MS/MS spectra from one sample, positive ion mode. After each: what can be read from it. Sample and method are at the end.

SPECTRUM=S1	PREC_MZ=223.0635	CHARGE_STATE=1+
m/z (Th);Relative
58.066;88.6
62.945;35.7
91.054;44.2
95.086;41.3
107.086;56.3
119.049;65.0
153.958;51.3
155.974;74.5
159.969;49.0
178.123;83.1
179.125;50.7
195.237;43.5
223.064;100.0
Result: Reads as inorganic or metal-containing ion. This scan alone may not settle the call. Estimated probability 0.78. RT 5.9 min.

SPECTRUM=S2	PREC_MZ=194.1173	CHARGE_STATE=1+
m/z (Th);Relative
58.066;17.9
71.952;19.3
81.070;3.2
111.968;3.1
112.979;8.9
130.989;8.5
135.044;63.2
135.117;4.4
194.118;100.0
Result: Ion C11H16NO2+, likely [M]+ of C11H16NO2; structure open. Estimated probability 0.80. RT 5.8 min.
Chance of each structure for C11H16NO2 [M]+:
- (4-carboxyphenyl)methyl-trimethylazanium, C[N+](C)(C)Cc1ccc(C(=O)O)cc1 (0.48)
- (3-carboxyphenyl)methyl-trimethylazanium, C[N+](C)(C)Cc1cccc(C(=O)O)c1 (0.03)
- not listed (0.49)
Fragment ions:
- 58.066 C3H8N+
- 81.070 C6H9+
- 135.044 C8H7O2+ loss of C3H9N
- 135.117 C10H15+ loss of CHNO2
- 194.118 precursor

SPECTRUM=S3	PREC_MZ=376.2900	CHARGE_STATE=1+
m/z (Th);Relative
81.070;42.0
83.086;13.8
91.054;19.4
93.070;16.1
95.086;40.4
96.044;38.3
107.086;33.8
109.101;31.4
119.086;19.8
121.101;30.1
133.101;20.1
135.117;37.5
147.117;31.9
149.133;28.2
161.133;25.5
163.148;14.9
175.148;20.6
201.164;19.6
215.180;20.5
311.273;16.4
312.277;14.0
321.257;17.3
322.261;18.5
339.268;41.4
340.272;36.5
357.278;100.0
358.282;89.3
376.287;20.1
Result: Small ions: 163.148 C12H19+, 161.133 C12H17+, 149.133 C11H17+, 147.117 C11H15+, 135.117 C10H15+, 133.101 C10H13+, 121.101 C9H13+, 119.086 C9H11+, 109.101 C8H13+, 107.086 C8H11+, 96.044 C5H6NO+, 95.086 C7H11+, 93.070 C7H9+, 91.054 C7H7+, 83.086 C6H11+, 81.070 C6H9+. Possible markers: 91.054 (benzyl or tropylium). RT 5.8 min.

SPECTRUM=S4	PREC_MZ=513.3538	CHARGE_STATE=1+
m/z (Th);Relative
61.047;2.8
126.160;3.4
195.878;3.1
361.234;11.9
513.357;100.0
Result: Ion C30H50NaO5+, likely [M+Na]+ of C30H50O5; structure open. Estimated probability 0.77. RT 5.8 min.
Fragment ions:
- 361.234 C20H34NaO4+
- 513.357 precursor

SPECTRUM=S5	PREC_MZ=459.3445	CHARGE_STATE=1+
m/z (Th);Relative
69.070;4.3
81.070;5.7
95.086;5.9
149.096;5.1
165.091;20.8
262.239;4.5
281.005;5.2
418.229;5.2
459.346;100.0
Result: Ion formula probably C29H47O4+. This scan alone may not settle the call. Estimated probability 0.69. RT 5.8 min.
Chance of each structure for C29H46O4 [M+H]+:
- CC(C)CCCC(C)C1CCC2C3C(=O)C=C4CC(O)(CC(=O)O)CCC4(C)C3CCC12C (0.10)
- not listed (0.90)
Fragment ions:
- 69.070 C5H9+
- 81.070 C6H9+
- 95.086 C7H11+
- 149.096 C10H13O+
- 165.091 C10H13O2+
- 459.346 precursor

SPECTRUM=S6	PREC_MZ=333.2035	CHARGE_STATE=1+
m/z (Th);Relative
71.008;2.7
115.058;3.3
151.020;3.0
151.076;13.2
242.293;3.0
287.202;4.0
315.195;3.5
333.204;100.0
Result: Ion formula probably C18H30NaO4+. RT 5.9 min.

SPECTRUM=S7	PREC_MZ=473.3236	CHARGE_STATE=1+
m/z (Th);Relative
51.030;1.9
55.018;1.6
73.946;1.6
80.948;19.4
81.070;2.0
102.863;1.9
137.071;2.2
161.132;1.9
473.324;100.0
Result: Ion formula C27H46NaO5+; adduct and structure open. This ion alone may not settle the call. RT 5.8 min.

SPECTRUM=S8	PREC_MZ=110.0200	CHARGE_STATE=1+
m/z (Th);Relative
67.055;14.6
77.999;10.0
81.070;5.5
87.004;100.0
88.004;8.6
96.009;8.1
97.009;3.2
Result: No annotation. RT 5.6 min.

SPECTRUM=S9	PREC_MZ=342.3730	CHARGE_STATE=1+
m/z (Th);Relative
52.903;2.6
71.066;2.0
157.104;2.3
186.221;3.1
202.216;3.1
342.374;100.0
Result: Ion formula C22H48NO+; adduct and structure open. RT 5.7 min.

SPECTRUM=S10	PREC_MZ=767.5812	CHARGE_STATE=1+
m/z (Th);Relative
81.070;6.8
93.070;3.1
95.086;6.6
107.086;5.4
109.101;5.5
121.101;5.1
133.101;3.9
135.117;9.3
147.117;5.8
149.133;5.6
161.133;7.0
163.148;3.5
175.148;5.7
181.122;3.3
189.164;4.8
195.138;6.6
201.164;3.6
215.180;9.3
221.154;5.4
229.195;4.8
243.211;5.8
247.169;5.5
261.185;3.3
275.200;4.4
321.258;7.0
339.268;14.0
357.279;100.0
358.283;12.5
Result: Tentatively CC(CCC(=O)OC1CCC2(C)C(CCC3C2CC(O)C2(C)C(C(C)CCC(=O)O)CCC32)C1)C1CCC2C3CCC4CC(O)CCC4(C)C3CC(O)C12C or a related isomer (C48H78O7, [M+H]+). Class: Steroids and steroid derivatives. Estimated probability 0.51. RT 5.8 min.
Fragment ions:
- 81.070 C6H9+
- 95.086 C7H11+
- 107.086 C8H11+
- 109.101 C8H13+
- 121.101 C9H13+
- 135.117 C10H15+
- 147.117 C11H15+
- 149.133 C11H17+
- 161.133 C12H17+
- 175.148 C13H19+
- 189.164 C14H21+
- 195.138 C12H19O2+
- 215.180 C16H23+
- 221.154 C14H21O2+
- 229.195 C17H25+
- 243.211 C18H27+
- 247.169 C16H23O2+
- 275.200 C18H27O2+
- 321.258 C24H33+
- 339.268 C24H35O+
- 357.279 C24H37O2+

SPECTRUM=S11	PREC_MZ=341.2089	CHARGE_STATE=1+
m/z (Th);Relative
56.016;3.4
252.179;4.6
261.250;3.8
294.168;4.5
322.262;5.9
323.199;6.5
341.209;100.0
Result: Ion formula probably C20H30NaO3+. This scan alone may not settle the call. RT 5.7 min.

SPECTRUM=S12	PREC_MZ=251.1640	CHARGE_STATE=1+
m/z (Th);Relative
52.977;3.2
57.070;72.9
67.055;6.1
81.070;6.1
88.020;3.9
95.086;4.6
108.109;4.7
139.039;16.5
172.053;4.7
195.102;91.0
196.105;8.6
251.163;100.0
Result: [M+H]+ of C15H22O3, probably 3,5-Di-Tert-Butyl-4-Hydroxybenzoic Acid, CC(C)(C)c1cc(C(=O)O)cc(C(C)(C)C)c1O. Estimated probability 0.70. RT 5.6 min.
Chance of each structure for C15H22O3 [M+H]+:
- 3,5-Di-Tert-Butyl-4-Hydroxybenzoic Acid, CC(C)(C)c1cc(C(=O)O)cc(C(C)(C)C)c1O (0.70)
- not listed (0.30)
Fragment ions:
- 57.070 C4H9+ from *C(C)(C)C
- 67.055 C5H7+
- 81.070 C6H9+
- 95.086 C7H11+
- 139.039 C7H7O3+
- 195.102 C11H15O3+ from *c1cc(C(=O)O)cc(C(C)(C)C)c1O
- 251.163 precursor

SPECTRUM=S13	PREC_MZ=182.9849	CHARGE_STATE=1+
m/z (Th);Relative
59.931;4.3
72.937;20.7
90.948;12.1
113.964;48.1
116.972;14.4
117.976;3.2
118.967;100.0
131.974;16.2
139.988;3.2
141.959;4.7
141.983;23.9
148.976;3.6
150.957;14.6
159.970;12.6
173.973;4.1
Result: Reads as inorganic or metal-containing ion. Estimated probability 0.80. RT 5.8 min.

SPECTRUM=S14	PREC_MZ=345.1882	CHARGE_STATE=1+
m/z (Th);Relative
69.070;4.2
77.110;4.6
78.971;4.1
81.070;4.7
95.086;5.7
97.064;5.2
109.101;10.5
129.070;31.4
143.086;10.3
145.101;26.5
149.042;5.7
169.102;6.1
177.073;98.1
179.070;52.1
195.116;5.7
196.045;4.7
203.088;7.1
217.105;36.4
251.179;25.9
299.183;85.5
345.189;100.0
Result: Ion C21H29O2S+, likely [M+H]+ of C21H28O2S; structure open. Class: Prenol lipids. Estimated probability 0.86. RT 5.6 min.
Fragment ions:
- 69.070 C5H9+
- 81.070 C6H9+
- 95.086 C7H11+
- 97.064 C6H9O+
- 109.101 C8H13+
- 129.070 C10H9+
- 143.086 C11H11+
- 145.101 C11H13+
- 149.042 C9H9S+
- 177.073 C11H13S+
- 217.105 C14H17S+
- 251.179 C19H23+ loss of C2H6O2S
- 299.183 C20H27S+ loss of CH2O2
- 345.189 precursor

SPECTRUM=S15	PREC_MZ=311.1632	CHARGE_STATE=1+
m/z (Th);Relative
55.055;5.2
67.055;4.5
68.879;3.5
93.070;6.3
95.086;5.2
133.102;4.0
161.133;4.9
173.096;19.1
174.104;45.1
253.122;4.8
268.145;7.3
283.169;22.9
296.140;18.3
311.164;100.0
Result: Ion formula probably C20H23O3+. Estimated probability 0.74. RT 5.7 min.
Fragment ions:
- 55.055 C4H7+
- 67.055 C5H7+
- 93.070 C7H9+
- 95.086 C7H11+
- 133.102 C10H13+
- 161.133 C12H17+
- 173.096 C12H13O+
- 174.104 C12H14O+•
- 253.122 C17H17O2+ loss of C3H6O
- 268.145 C18H20O2+•
- 283.169 C19H23O2+ loss of CO
- 296.140 C19H20O3+•
- 311.164 precursor

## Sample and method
Organism or sample type: Rattus norvegicus
Instrument: Q Exactive
Preparation in this study: Fecal extracts analysed by reversed-phase C18 LC-MS/MS on a Q Exactive in positive mode.
Treatment: control diet
Setting: normal light-dark cycle
Material: feces
Dataset: ONR Primary - Rat - fecal
Tags: ONR, Stool, metabolomics, sleep, GNPS
Repository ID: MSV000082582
